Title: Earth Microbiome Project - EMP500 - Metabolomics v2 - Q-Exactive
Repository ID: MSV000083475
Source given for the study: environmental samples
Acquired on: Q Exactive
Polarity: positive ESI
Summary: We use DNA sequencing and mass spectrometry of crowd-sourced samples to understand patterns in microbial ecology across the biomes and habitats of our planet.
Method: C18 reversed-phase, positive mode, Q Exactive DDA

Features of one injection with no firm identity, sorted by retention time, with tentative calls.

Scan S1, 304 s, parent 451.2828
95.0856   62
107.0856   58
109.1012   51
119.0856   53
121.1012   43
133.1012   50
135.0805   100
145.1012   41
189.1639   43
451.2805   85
Tentative formulas, best first: C22H44O7P+, score 0.59. The first would be C22H43O7P as [M+H]+. Assuming C22H44O7P+: fragment formulas: 189.1639 C14H21+, 135.0805 C9H11O+, 119.0856 C9H11+, 109.1012 C8H13+, 107.0856 C8H11+, 95.0856 C7H11+. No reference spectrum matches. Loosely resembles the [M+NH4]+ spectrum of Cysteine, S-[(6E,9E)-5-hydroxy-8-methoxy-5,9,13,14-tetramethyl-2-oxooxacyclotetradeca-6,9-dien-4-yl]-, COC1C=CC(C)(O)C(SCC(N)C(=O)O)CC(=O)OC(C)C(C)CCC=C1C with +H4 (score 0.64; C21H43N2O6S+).

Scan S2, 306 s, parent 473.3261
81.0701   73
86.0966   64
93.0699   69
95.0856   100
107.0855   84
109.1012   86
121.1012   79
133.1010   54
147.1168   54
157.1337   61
Small ions: 157.1337 C8H17N2O+, 109.1012 C8H13+, 107.0855 C8H11+, 95.0856 C7H11+, 93.0699 C7H9+, 86.0966 C5H12N+, 81.0701 C6H9+. No confident formula. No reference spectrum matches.

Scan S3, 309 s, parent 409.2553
81.0701   11 = C6H9+
93.0701   7 = C7H9+
95.0856   13 = C7H11+
107.0856   8 = C8H11+
109.1013   10 = C8H13+
119.0856   8 = C9H11+
121.1013   8
145.1013   6
159.1170   8
409.2567   100 = C21H38NaO6+ precursor
Best ion formula, uncertain: C21H38NaO6+. Another ion of the same compound would help confirm this. Estimated probability 0.83.

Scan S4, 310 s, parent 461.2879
81.0700   18 = C6H9+
95.0855   20 = C7H11+
107.0856   15 = C8H11+
109.1012   14 = C8H13+
121.1010   14
133.1012   15
280.2633   15
281.2667   52
443.2727   20
461.2886   100 = C27H41O6+ precursor
Best ion formula, uncertain: C27H41O6+. This scan alone may not settle the call. Estimated probability 0.64.

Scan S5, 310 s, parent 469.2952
95.0856   76 = C7H11+
107.0856   66 = C8H11+
109.1012   54 = C8H13+
119.0856   51 = C9H11+
121.1012   66
133.1013   39
135.1168   80
147.1169   41
149.1326   40 = C11H17+
189.1638   100 = C14H21+
Best ion formula, uncertain: C29H41O5+. This scan alone may not settle the call. Estimated probability 0.90.

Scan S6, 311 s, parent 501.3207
81.0702   35 = C6H9+
95.0856   63 = C7H11+
107.0856   57 = C8H11+
109.1014   49 = C8H13+
119.0856   39 = C9H11+
121.1012   46
133.1012   42
145.1013   34
483.3171   86
501.3200   100 = C30H45O6+ precursor
Composition C30H45O6+; not identified further. Estimated probability 0.99.

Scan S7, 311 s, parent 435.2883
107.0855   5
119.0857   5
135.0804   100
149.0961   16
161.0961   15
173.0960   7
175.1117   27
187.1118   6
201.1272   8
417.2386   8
Small ions: 149.0961 C10H13O+, 135.0804 C9H11O+, 107.0855 C8H11+. Tentative formulas, best first: C29H39O3+, score 0.27. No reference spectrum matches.

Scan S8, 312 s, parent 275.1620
95.0855   12 = C7H11+
105.0699   14 = C8H9+
107.0855   10 = C8H11+
119.0855   20 = C9H11+
133.1011   15
135.0804   12 = C9H11O+
147.1168   15
159.1168   12
257.1900   16
275.1618   100 = C15H24NaO3+ precursor
Best ion formula, uncertain: C15H24NaO3+. Another ion of the same compound would help confirm this. Estimated probability 0.69.
